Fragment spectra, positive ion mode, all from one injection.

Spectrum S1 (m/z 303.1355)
70.0653:12 (C4H8N+)|84.0809:58 (C5H10N+)|105.0702:9 (C8H9+)|130.0865:10 (C6H12NO2+)|158.1180:10|195.0921:100 (C13H11N2+)|207.0921:10 (C14H11N2+)|225.1028:6 (C14H13N2O+)|285.1234:52 (C16H17N2O3+)|303.1346:60 (C16H19N2O4+ (precursor))
Result: [M+H]+ of C16H18N2O4; best candidate, uncertain: Aspergillspin B, OCC(O)C(O)CC(O)c1nccc2c1[nH]c1ccccc12. Confidence 0.66. RT = 203 s.
Candidates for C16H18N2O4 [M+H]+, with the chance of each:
Aspergillspin B, OCC(O)C(O)CC(O)c1nccc2c1[nH]c1ccccc12 (0.66)
none of these (0.34)

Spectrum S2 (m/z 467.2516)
84.0809:21 (C5H10N+)|86.0965:10 (C5H12N+)|163.0868:5 (C9H11N2O+)|191.1181:21 (C11H15N2O+)|193.1339:5 (C11H17N2O+)|275.1755:5 (C16H23N2O2+)|318.2177:10 (C18H28N3O2+)|362.2077:17 (C19H28N3O4+)|425.2394:6 (C20H33N4O6+)|467.2505:100 (C22H35N4O7+ (precursor))
Result: Tentative composition C22H35N4O7+. Confidence 0.66. RT = 197 s.
Candidates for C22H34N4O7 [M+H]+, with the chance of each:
CC(=O)NC(CCCCN=c1ccn(CCCCC(NC(C)=O)C(=O)O)c(C)c1O)C(=O)O (0.11)
none of these (0.89)

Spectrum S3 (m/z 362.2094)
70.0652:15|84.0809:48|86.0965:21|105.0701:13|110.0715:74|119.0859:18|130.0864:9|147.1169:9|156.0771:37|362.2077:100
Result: Low-mass fragments fit 156.0771 C6H10N3O2+, 147.1169 C11H15+, 130.0864 C6H12NO2+, 119.0859 C9H11+, 110.0715 C5H8N3+, 105.0701 C8H9+, 86.0965 C5H12N+, 84.0809 C5H10N+, 70.0652 C4H8N+. Commonly read as 110.0715 (histidine immonium), 86.0965 (leucine or isoleucine immonium), 84.0809 (lysine or pipecolate immonium), though other structures fit. RT = 195 s

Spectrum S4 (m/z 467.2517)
70.0653:8 (C4H8N+)|84.0809:27 (C5H10N+)|86.0965:9 (C5H12N+)|96.0810:6 (C6H10N+)|155.1182:8 (C8H15N2O+)|191.1180:14 (C11H15N2O+)|201.1237:8 (C9H17N2O3+)|318.2178:7 (C18H28N3O2+)|362.2079:12 (C19H28N3O4+)|467.2506:100 (C22H35N4O7+ (precursor))
Result: Tentative composition C22H35N4O7+. Confidence 0.54. RT = 205 s

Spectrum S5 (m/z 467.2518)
51.9167:5|70.0652:4 (C4H8N+)|84.0809:25 (C5H10N+)|86.0965:10 (C5H12N+)|191.1182:17 (C11H15N2O+)|193.1340:6 (C11H17N2O+)|318.2179:10 (C18H28N3O2+)|362.2069:16 (C19H28N3O4+)|425.2390:5 (C20H33N4O6+)|467.2505:100 (C22H35N4O7+ (precursor))
Result: Tentative composition C22H35N4O7+. Confidence 0.66. RT = 201 s.
Candidates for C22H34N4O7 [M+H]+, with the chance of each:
CC(=O)NC(CCCCN=c1ccn(CCCCC(NC(C)=O)C(=O)O)c(C)c1O)C(=O)O (0.11)
none of these (0.89)

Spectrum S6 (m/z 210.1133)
69.0701:11 (C5H9+)|73.0649:6 (C4H9O+)|96.0445:100 (C5H6NO+)|122.0603:4 (C7H8NO+)|140.0345:8 (C6H6NO3+)|162.0551:11 (C9H8NO2+)|163.0585:3|164.0603:16|168.0658:2|210.1126:84 (C11H16NO3+ (precursor))
Result: Tentative composition C11H16NO3+. Confidence 0.76. RT = 192 s.
Candidates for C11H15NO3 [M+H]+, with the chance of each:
2-(3-hydroxypyridin-1-ium-1-yl)-4-methylpentanoate, CC(C)CC(C(=O)[O-])[n+]1cccc(O)c1 (0.14)
none of these (0.86)

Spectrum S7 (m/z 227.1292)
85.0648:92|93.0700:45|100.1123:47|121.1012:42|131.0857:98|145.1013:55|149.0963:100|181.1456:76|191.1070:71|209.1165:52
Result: Precursor loses 2 H2O to 191.1070. Low-mass fragments fit 149.0963 C10H13O+, 121.1012 C9H13+, 100.1123 C6H14N+, 93.0700 C7H9+, 85.0648 C5H9O+. RT = 204 s

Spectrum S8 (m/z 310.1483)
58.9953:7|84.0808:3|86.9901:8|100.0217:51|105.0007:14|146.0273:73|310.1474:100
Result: Ranked ion formulas (unconfirmed): C16H24NO3S+ (score 0.89, explains 100%). Top candidate: [M+H]+ of C16H23NO3S. Assuming C16H24NO3S+: main product ions: 146.0273 C5H8NO2S+, 105.0007 C3H5O2S+, 100.0217 C4H6NS+, 86.9901 C3H3OS+, 58.9953 C2H3S+. RT = 202 s

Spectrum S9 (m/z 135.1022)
55.0182:4|59.0493:4|70.9670:4|73.0649:100 (C4H9O+ (piece *CCOCC))|79.0544:12|89.0599:17 (C4H9O2+)|91.0544:32|93.0700:4|107.0493:14|107.0858:7
Result: [M+H]+ of C6H14O3, probably 2-(2-Ethoxyethoxy)ethanol, CCOCCOCCO. Class: Organooxygen compounds. Confidence 0.79. RT = 209 s.
Candidates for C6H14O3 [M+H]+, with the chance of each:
2-(2-Ethoxyethoxy)ethanol, CCOCCOCCO (0.79)
none of these (0.21)

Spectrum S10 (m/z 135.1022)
58.0374:3|59.0493:3|73.0649:100 (C4H9O+ (piece *CCOCC))|79.0543:13|81.9481:3|89.0598:11 (C4H9O2+)|91.0544:40|93.0700:9|107.0495:9|107.0858:5
Result: [M+H]+ of C6H14O3, probably 2-(2-Ethoxyethoxy)ethanol, CCOCCOCCO. Class: Organooxygen compounds. Confidence 0.79. RT = 198 s.
Candidates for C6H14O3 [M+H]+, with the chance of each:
2-(2-Ethoxyethoxy)ethanol, CCOCCOCCO (0.79)
none of these (0.21)

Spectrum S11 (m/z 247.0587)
86.0965:8|98.9843:100 (H4O4P+)|129.0701:8|130.0653:8|144.0810:8|156.0811:47|170.0607:7|173.0213:31 (C3H10O6P+)|174.0912:10|230.0814:12
Result: [M+H]+ of C6H15O8P; best candidate, uncertain: glycero-3-phospho-(1'-glycerol), O=P(O)(OCC(O)CO)OCC(O)CO. This scan alone may not settle the call. Confidence 0.54. RT = 197 s.
Candidates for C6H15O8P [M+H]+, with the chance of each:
glycero-3-phospho-(1'-glycerol), O=P(O)(OCC(O)CO)OCC(O)CO (0.54)
bis(1,3-dihydroxypropan-2-yl) hydrogen phosphate, O=P(O)(OC(CO)CO)OC(CO)CO (0.04)
O=P(O)(OCC(O)CO)OC(CO)CO (0.04)
none of these (0.38)

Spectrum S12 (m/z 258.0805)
61.0109:30 (C2H5S+)|70.0653:12 (C4H8N+)|84.0809:6 (C5H10N+)|85.0285:9 (C4H5O2+)|86.0964:8 (C5H12N+)|87.0264:40 (C4H7S+)|126.0552:27 (C6H8NO2+)|133.0321:100 (C5H9O2S+)|164.0711:15 (C9H10NO2+)|258.0793:79 (C11H16NO4S+ (precursor))
Result: C11H16NO4S+; most likely C11H15NO4S as [M+H]+. No structure assigned. Class: Carboxylic acids and derivatives. This scan alone may not settle the call. Confidence 0.85. RT = 204 s.
Candidates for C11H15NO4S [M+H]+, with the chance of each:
CSCCC(C(=O)O)n1ccc(=O)c(O)c1C (0.15)
CSCCC(C(=O)O)n1c(C)cc(O)cc1=O (0.06)
CSCCC(Nc1cc(O)cc(O)c1)C(=O)O (in silico) (0.03)
none of these (0.76)

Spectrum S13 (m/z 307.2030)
70.0653:34 (C4H8N+)|84.0809:77 (C5H10N+)|85.0649:7 (C5H9O+)|86.0964:22 (C5H12N+)|108.0809:20 (C7H10N+)|112.0871:8|130.0863:19 (C6H12NO2+)|136.1123:25 (C9H14N+)|235.1324:6 (C14H19O3+)|307.2020:100 (C17H27N2O3+ (precursor))
Result: Tentative composition C17H27N2O3+. The call may need more than this one scan. Confidence 0.72. RT = 204 s

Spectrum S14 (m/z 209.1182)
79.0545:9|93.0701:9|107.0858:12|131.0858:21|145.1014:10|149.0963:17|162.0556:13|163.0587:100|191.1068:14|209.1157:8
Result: The ion is C12H17O3+. Some main peaks are unassigned, so the spectrum may be mixed. RT = 205 s

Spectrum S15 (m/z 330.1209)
70.0653:21 (C4H8N+)|72.0810:7 (C4H10N+)|84.0809:17 (C5H10N+)|86.0967:7|105.0575:27 (C7H7N+•)|116.0709:10 (C5H10NO2+)|132.0447:100 (C8H6NO+)|137.0477:8|244.1087:17 (C13H14N3O2+)|330.1178:30 (C15H16N5O4+ (precursor))
Result: C15H16N5O4+; most likely C15H15N5O4 as [M+H]+. No structure assigned. Confidence 0.75. RT = 198 s

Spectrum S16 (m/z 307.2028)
60.0446:5 (C2H6NO+)|67.0545:4 (C5H7+)|69.0700:4 (C5H9+)|70.0653:18 (C4H8N+)|84.0809:59 (C5H10N+)|86.0965:18 (C5H12N+)|126.0918:5 (C7H12NO+)|130.0864:14 (C6H12NO2+)|136.1124:32 (C9H14N+)|307.2020:100 (C17H27N2O3+ (precursor))
Result: Tentative composition C17H27N2O3+. The call may need more than this one scan. Confidence 0.68. RT = 198 s

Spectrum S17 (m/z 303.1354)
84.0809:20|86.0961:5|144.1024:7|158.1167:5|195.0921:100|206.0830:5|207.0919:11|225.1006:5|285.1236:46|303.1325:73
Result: Precursor loses H2O to 285.1236. Ranked ion formulas (unconfirmed): C16H19N2O4+ (score 0.83, explains 92%). Top candidate: [M+H]+ of C16H18N2O4. Assuming C16H19N2O4+: peaks explained: 285.1236 C16H17N2O3+, 207.0919 C14H11N2+, 195.0921 C13H11N2+, 144.1024 C7H14NO2+, 86.0961 C5H12N+, 84.0809 C5H10N+. RT = 207 s

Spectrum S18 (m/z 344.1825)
70.0288:8 (C3H4NO+)|70.0653:100 (C4H8N+)|72.0809:4 (C4H10N+)|84.0809:18 (C5H10N+)|86.0964:17 (C5H12N+)|116.0707:9 (C5H10NO2+)|185.0922:26 (C8H13N2O3+)|213.0865:11 (C9H13N2O4+)|229.1544:8 (C11H21N2O3+)|298.1407:8 (C13H20N3O5+)
Result: Tentatively Asp-Pro-Ile, CCC(C)C(NC(=O)C1CCCN1C(=O)C(N)CC(=O)O)C(=O)O or a related isomer (C15H25N3O6, [M+H]+). Confidence 0.51. RT = 206 s.
Candidates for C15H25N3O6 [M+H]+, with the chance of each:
Asp-Pro-Ile, CCC(C)C(NC(=O)C1CCCN1C(=O)C(N)CC(=O)O)C(=O)O (0.25)
Asp-Pro-Leu, CC(C)CC(NC(=O)C1CCCN1C(=O)C(N)CC(=O)O)C(=O)O (0.05)
Asp-Ile-Pro, CCC(C)C(NC(=O)C(N)CC(=O)O)C(=O)N1CCCC1C(=O)O (0.04)
Pro-Asp-Ile, CCC(C)C(NC(=O)C(CC(=O)O)NC(=O)C1CCCN1)C(=O)O (0.03)
none of these (0.63)

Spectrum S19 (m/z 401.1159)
70.0652:28 (C4H8N+)|72.0808:13 (C4H10N+)|84.0809:34 (C5H10N+)|86.0965:17 (C5H12N+)|99.0555:14 (C4H7N2O+)|116.0704:12 (C5H10NO2+)|132.0479:13 (C5H10NOS+)|142.0865:16 (C7H12NO2+)|159.0587:24 (C6H11N2OS+)|303.1376:100 (C13H23N2O4S+)
Result: [M+H]+ of C13H25N2O8PS; best candidate, uncertain: S-acetylphosphopantotheine, CC(=O)SCCNC(=O)CCNC(=O)C(O)C(C)(C)COP(=O)(O)O. Class: Carboxylic acids and derivatives. Confidence 0.57. RT = 194 s.
Candidates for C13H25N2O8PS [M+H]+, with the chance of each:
S-acetylphosphopantotheine, CC(=O)SCCNC(=O)CCNC(=O)C(O)C(C)(C)COP(=O)(O)O (0.57)
none of these (0.43)

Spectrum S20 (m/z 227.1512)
85.0649:36 (C5H9O+)|100.1121:19 (C6H14N+)|125.0826:24 (C5H9N4+)|131.0858:29|149.0963:35|167.1068:17|181.1455:97 (C9H17N4+)|191.1069:28|209.1161:20 (C10H15N3O2+•)|227.1514:100 (C10H19N4O2+ (precursor))
Result: Tentative composition C10H19N4O2+. Confidence 0.63. RT = 200 s

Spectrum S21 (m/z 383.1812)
70.0652:14 (C4H8N+)|84.0809:100 (C5H10N+)|110.0714:4|130.0864:21 (C6H12NO2+)|147.1130:14 (C6H15N2O2+)|163.0755:4|191.0703:12 (C11H11O3+)|209.0812:15 (C11H13O4+)|320.1493:10 (C17H22NO5+)|383.1815:35 (C18H27N2O7+ (precursor))
Result: C18H27N2O7+; most likely C18H26N2O7 as [M+H]+. No structure assigned. Class: Carboxylic acids and derivatives. Confidence 0.72. RT = 201 s

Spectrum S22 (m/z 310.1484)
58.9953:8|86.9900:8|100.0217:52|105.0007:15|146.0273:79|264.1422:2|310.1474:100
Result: Ranked ion formulas (unconfirmed): C16H24NO3S+ (score 0.87, explains 100%). Top candidate: [M+H]+ of C16H23NO3S. Assuming C16H24NO3S+: peaks explained: 146.0273 C5H8NO2S+, 105.0007 C3H5O2S+, 100.0217 C4H6NS+, 86.9900 C3H3OS+, 58.9953 C2H3S+. RT = 206 s

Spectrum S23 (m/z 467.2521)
70.0653:10 (C4H8N+)|84.0809:33 (C5H10N+)|86.0966:12 (C5H12N+)|130.0864:4 (C6H12NO2+)|191.1183:19 (C11H15N2O+)|193.1333:6 (C11H17N2O+)|318.2186:9 (C18H28N3O2+)|362.2075:15 (C19H28N3O4+)|425.2384:6 (C20H33N4O6+)|467.2505:100 (C22H35N4O7+ (precursor))
Result: Tentative composition C22H35N4O7+. Class: Carboxylic acids and derivatives. Confidence 0.66. RT = 208 s.
Candidates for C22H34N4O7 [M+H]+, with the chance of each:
CC(=O)NC(CCCCN=c1ccn(CCCCC(NC(C)=O)C(=O)O)c(C)c1O)C(=O)O (0.11)
none of these (0.89)

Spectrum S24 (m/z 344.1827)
70.0289:3|70.0653:100 (C4H8N+)|72.0809:5 (C4H10N+)|84.0809:17 (C5H10N+)|86.0965:13 (C5H12N+)|116.0703:7 (C5H10NO2+)|185.0923:23 (C8H13N2O3+)|213.0869:13 (C9H13N2O4+)|229.1551:7 (C11H21N2O3+)|344.1847:8 (C15H26N3O6+ (precursor))
Result: Tentatively Asp-Pro-Ile, CCC(C)C(NC(=O)C1CCCN1C(=O)C(N)CC(=O)O)C(=O)O or a related isomer (C15H25N3O6, [M+H]+). Confidence 0.51. RT = 198 s.
Candidates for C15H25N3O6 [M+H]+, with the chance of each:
Asp-Pro-Ile, CCC(C)C(NC(=O)C1CCCN1C(=O)C(N)CC(=O)O)C(=O)O (0.25)
Asp-Pro-Leu, CC(C)CC(NC(=O)C1CCCN1C(=O)C(N)CC(=O)O)C(=O)O (0.05)
Asp-Ile-Pro, CCC(C)C(NC(=O)C(N)CC(=O)O)C(=O)N1CCCC1C(=O)O (0.04)
Pro-Asp-Ile, CCC(C)C(NC(=O)C(CC(=O)O)NC(=O)C1CCCN1)C(=O)O (0.03)
none of these (0.63)

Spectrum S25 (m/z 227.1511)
85.0649:22 (C5H9O+)|112.0747:13|125.0827:32 (C5H9N4+)|131.0857:16|149.0965:14|181.1452:100 (C9H17N4+)|191.1068:15|209.1184:12|210.0761:15|227.1511:95 (C10H19N4O2+ (precursor))
Result: Tentative composition C10H19N4O2+. Confidence 0.63. RT = 196 s

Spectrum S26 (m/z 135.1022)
55.0182:3|73.0649:100 (C4H9O+ (piece *CCOCC))|79.0543:8|89.0598:12 (C4H9O2+)|91.0543:37|93.0695:6|107.0492:9|107.0853:3
Result: [M+H]+ of C6H14O3, probably 2-(2-Ethoxyethoxy)ethanol, CCOCCOCCO. Class: Organooxygen compounds. Confidence 0.79. RT = 202 s.
Candidates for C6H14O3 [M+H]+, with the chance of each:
2-(2-Ethoxyethoxy)ethanol, CCOCCOCCO (0.79)
none of these (0.21)

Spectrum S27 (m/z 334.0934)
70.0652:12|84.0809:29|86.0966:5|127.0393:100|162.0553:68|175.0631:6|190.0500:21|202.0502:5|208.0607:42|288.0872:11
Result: Precursor loses CH2O2 to 288.0872. Ranked ion formulas (unconfirmed): C16H16NO7+ (score 0.87, explains 91%). Top candidate: [M+H]+ of C16H15NO7. Assuming C16H16NO7+: fragment formulas: 288.0872 C15H14NO5+, 208.0607 C10H10NO4+, 202.0502 C11H8NO3+, 190.0500 C10H8NO3+, 162.0553 C9H8NO2+, 127.0393 C6H7O3+, 84.0809 C5H10N+, 70.0652 C4H8N+. RT = 195 s

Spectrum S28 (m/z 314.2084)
70.0653:15 (C4H8N+)|72.0809:7 (C4H10N+)|84.0809:34 (C5H10N+)|86.0965:12 (C5H12N+)|110.0714:23 (C5H8N3+)|112.1122:7 (C7H14N+)|122.0966:6 (C8H12N+)|268.2026:7 (C14H26N3O2+)|269.1861:24 (C14H25N2O3+)|314.2082:100 (C15H28N3O4+ (precursor))
Result: Tentative composition C15H28N3O4+. The call may need more than this one scan. Confidence 0.59. RT = 191 s

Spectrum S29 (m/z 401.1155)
70.0653:29 (C4H8N+)|72.0809:13 (C4H10N+)|84.0809:33 (C5H10N+)|86.0965:20 (C5H12N+)|88.0216:13 (C3H6NS+)|99.0555:17 (C4H7N2O+)|132.0480:12 (C5H10NOS+)|142.0865:21 (C7H12NO2+)|159.0590:26 (C6H11N2OS+)|303.1375:100 (C13H23N2O4S+)
Result: [M+H]+ of C13H25N2O8PS; best candidate, uncertain: S-acetylphosphopantotheine, CC(=O)SCCNC(=O)CCNC(=O)C(O)C(C)(C)COP(=O)(O)O. Confidence 0.57. RT = 199 s.
Candidates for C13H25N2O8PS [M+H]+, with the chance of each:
S-acetylphosphopantotheine, CC(=O)SCCNC(=O)CCNC(=O)C(O)C(C)(C)COP(=O)(O)O (0.57)
none of these (0.43)

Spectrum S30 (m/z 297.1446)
67.0545:9 (C5H7+)|84.0809:63 (C5H10N+)|122.0714:11|123.0795:15|126.0553:15 (C6H8NO2+)|130.0863:9 (C6H12NO2+)|251.1400:14 (C13H19N2O3+)|279.0747:24|279.1349:9 (C14H19N2O4+)|297.1448:100 (C14H21N2O5+ (precursor))
Result: C14H21N2O5+; most likely C14H20N2O5 as [M+H]+. No structure assigned. Confidence 0.77. RT = 208 s

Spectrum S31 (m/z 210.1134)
55.0181:3|69.0700:12 (C5H9+)|73.0285:5 (C3H5O2+)|73.0648:4 (C4H9O+)|96.0445:82 (C5H6NO+)|162.0546:4 (C9H8NO2+)|164.0604:5|164.1073:4 (C10H14NO+)|192.0653:3|210.1127:100 (C11H16NO3+ (precursor))
Result: Tentative composition C11H16NO3+. Confidence 0.76. RT = 207 s.
Candidates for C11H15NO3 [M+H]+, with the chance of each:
2-(3-hydroxypyridin-1-ium-1-yl)-4-methylpentanoate, CC(C)CC(C(=O)[O-])[n+]1cccc(O)c1 (0.14)
none of these (0.86)

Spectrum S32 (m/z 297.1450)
70.0653:17 (C4H8N+)|82.0652:12 (C5H8N+)|84.0810:71 (C5H10N+)|86.0966:11 (C5H12N+)|96.0445:15 (C5H6NO+)|126.0550:19 (C6H8NO2+)|166.0615:20|251.1385:17 (C13H19N2O3+)|279.0735:20|297.1452:100 (C14H21N2O5+ (precursor))
Result: C14H21N2O5+; most likely C14H20N2O5 as [M+H]+. No structure assigned. Confidence 0.73. RT = 200 s

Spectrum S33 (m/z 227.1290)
67.0544:29 (C5H7+)|85.0649:100 (C5H9O+ (piece *CC=CCCO))|100.1122:34|131.0858:69 (C10H11+)|145.1014:31 (C11H13+)|149.0964:65 (C10H13O+)|167.1068:37 (C10H15O2+ (piece *C1CCC(=O)C1CC=CCCO))|181.1460:27|191.1069:54 (C12H15O2+)|209.1172:55 (C12H17O3+)
Result: [M+H]+ of C12H18O4, probably 12-hydroxyjasmonic acid, O=C(O)CC1CCC(=O)C1CC=CCCO. Class: Fatty Acyls. Confidence 0.87. RT = 208 s.
Candidates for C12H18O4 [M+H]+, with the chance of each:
12-hydroxyjasmonic acid, O=C(O)CC1CCC(=O)C1CC=CCCO (0.87)
5-[2-(5-acetyloxolan-2-yl)ethyl]oxolan-2-one, CC(=O)C1CCC(CCC2CCC(=O)O2)O1 (0.03)
none of these (0.10)

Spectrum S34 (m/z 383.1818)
56.0498:3|70.0652:7 (C4H8N+)|84.0809:100 (C5H10N+)|130.0865:22 (C6H12NO2+)|147.1130:11 (C6H15N2O2+)|163.0755:5 (C10H11O2+)|191.0704:16 (C11H11O3+)|209.0811:16 (C11H13O4+)|320.1495:9 (C17H22NO5+)|383.1814:33 (C18H27N2O7+ (precursor))
Result: C18H27N2O7+; most likely C18H26N2O7 as [M+H]+. No structure assigned. Class: Carboxylic acids and derivatives. Confidence 0.72. RT = 205 s

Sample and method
Source: Mus musculus
Instrument: Q Exactive
Sample metadata: strain: C57BL/6J; method: Q Exactive; material: feces
Title: Hyperglycemic Gut Antibiotic Resilience
